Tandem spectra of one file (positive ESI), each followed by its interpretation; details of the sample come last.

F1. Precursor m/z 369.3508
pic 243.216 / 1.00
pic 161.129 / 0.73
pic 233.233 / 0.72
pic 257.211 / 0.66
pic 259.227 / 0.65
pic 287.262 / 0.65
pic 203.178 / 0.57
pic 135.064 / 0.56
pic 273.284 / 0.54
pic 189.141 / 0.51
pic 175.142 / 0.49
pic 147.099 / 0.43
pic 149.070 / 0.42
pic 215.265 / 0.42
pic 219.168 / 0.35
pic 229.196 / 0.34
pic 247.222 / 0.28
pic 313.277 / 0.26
Ion formula probably C27H45+. A better scan would help confirm this. Some main peaks are unassigned, so the spectrum may be mixed. Elutes at 1795 s.

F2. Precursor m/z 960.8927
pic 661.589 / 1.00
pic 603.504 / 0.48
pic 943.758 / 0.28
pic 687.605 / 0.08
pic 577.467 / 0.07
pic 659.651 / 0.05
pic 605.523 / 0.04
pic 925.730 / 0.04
Composition C61H118NO6+; not identified further. A better scan would help confirm this. Some main peaks are unassigned, so the spectrum may be mixed. Elutes at 1796 s.

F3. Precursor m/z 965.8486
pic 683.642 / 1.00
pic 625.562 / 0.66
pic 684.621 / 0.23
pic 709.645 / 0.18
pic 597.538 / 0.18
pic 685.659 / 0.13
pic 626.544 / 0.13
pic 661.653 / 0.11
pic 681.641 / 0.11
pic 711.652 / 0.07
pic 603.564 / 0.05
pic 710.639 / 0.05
Composition C61H114NaO6+; not identified further. A better scan would help confirm this. Elutes at 1800 s.

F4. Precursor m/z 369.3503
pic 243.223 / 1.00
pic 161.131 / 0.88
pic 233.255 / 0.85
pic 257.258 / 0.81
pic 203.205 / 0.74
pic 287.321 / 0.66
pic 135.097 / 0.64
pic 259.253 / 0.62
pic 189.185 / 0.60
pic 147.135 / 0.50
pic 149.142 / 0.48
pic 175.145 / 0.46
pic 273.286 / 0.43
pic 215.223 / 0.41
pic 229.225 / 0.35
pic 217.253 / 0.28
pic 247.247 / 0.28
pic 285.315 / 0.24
Ion formula probably C27H45+. A better scan would help confirm this. Some main peaks are unassigned, so the spectrum may be mixed. Elutes at 1804 s.

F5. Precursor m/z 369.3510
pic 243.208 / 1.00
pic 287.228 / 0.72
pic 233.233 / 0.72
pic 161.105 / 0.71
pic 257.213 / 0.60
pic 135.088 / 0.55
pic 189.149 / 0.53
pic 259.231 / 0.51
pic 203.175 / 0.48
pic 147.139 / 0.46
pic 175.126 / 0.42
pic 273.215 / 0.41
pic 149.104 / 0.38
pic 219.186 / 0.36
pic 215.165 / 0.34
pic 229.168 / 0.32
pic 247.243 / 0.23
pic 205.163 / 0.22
Ion formula probably C27H45+. A better scan would help confirm this. Some main peaks are unassigned, so the spectrum may be mixed. Elutes at 1818 s.

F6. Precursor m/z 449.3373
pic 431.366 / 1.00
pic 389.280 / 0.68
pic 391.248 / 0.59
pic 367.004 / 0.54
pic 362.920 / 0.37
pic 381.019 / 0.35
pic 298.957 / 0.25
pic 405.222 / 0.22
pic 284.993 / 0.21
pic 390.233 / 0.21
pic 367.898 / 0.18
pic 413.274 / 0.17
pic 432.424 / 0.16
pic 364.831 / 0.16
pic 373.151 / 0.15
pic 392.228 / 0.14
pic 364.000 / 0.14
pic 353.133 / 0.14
Ion formula probably C26H45N2O4+. A better scan would help confirm this. Some main peaks are unassigned, so the spectrum may be mixed. Elutes at 1822 s.

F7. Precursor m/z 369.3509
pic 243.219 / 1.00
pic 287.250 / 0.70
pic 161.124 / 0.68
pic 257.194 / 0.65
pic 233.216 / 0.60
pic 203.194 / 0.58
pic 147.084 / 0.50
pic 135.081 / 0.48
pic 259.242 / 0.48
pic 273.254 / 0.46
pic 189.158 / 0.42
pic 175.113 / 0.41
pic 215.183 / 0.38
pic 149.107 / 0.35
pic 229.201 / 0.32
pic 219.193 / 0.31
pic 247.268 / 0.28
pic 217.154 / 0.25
Ion formula probably C27H45+. A better scan would help confirm this. Some main peaks are unassigned, so the spectrum may be mixed. Elutes at 1828 s.

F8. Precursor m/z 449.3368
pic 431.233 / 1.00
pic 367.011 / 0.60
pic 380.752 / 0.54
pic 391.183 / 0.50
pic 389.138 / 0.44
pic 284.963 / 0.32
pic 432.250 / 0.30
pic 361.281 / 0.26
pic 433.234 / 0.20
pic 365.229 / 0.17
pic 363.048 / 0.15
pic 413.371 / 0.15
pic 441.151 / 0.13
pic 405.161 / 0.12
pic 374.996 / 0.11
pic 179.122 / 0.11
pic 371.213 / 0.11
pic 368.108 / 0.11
Ion formula probably C26H45N2O4+. A better scan would help confirm this. Some main peaks are unassigned, so the spectrum may be mixed. Elutes at 1830 s.

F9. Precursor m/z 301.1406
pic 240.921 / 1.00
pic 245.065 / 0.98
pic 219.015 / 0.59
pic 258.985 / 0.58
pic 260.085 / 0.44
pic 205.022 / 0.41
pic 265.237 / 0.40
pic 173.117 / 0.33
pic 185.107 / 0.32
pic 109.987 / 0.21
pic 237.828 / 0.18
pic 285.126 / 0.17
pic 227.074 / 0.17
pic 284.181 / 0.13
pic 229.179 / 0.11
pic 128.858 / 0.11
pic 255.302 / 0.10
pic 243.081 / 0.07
Ion formula probably C16H22NaO4+. A better scan would help confirm this. Some main peaks are unassigned, so the spectrum may be mixed. Elutes at 1835 s.

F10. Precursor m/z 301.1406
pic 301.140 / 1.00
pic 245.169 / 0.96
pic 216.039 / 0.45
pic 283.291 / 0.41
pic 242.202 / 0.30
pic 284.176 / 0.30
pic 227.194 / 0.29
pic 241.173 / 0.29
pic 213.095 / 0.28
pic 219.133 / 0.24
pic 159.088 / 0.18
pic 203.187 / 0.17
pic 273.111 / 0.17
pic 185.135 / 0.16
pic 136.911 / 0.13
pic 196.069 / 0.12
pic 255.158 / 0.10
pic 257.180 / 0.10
Ion formula probably C16H22NaO4+. A better scan would help confirm this. Some main peaks are unassigned, so the spectrum may be mixed. Elutes at 1844 s.

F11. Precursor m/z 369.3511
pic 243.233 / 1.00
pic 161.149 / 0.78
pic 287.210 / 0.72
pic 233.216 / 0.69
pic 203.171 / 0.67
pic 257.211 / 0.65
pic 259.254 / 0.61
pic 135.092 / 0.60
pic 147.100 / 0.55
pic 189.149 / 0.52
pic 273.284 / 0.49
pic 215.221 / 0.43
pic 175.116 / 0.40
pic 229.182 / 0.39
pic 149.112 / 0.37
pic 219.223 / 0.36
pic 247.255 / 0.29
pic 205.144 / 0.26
Ion formula probably C27H45+. A better scan would help confirm this. Some main peaks are unassigned, so the spectrum may be mixed. Elutes at 1846 s.

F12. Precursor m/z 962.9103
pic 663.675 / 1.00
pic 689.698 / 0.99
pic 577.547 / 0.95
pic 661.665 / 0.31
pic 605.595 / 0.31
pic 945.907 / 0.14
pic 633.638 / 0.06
Composition C61H120NO6+; not identified further. A better scan would help confirm this. Elutes at 1848 s.

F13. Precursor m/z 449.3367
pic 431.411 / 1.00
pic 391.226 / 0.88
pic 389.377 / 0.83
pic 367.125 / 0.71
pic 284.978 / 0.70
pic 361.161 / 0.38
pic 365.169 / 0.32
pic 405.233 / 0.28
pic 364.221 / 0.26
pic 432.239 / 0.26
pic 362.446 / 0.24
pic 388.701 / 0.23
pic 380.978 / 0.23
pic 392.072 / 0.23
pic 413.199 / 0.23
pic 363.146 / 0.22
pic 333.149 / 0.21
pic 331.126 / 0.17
Ion formula probably C26H45N2O4+. A better scan would help confirm this. Some main peaks are unassigned, so the spectrum may be mixed. Elutes at 1849 s.

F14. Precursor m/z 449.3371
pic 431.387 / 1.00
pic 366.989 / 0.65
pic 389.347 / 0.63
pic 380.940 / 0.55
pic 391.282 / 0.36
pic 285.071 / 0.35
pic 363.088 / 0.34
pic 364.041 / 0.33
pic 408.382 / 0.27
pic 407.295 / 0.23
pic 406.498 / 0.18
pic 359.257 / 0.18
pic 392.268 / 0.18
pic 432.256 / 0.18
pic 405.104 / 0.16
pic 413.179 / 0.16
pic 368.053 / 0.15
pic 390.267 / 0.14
Ion formula probably C26H45N2O4+. A better scan would help confirm this. Some main peaks are unassigned, so the spectrum may be mixed. Elutes at 1856 s.

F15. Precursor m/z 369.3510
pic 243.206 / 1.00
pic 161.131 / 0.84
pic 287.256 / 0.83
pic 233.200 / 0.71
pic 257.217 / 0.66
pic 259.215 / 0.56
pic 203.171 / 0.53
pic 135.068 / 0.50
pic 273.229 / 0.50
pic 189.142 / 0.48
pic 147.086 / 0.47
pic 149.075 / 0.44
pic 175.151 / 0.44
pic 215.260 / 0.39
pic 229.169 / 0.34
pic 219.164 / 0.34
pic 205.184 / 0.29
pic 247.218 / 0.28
Composition C27H45+; not identified further. A better scan would help confirm this. Some main peaks are unassigned, so the spectrum may be mixed. Elutes at 1857 s.

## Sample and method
Sample origin: Homo sapiens
Acquired on: LTQ Velos ETD
Study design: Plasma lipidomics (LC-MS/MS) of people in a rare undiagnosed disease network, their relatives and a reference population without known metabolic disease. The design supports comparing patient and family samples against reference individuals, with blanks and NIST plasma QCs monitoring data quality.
Material: blood plasma
Clinical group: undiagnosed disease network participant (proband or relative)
Method: LC-MS/MS lipidomics positive mode
Dataset: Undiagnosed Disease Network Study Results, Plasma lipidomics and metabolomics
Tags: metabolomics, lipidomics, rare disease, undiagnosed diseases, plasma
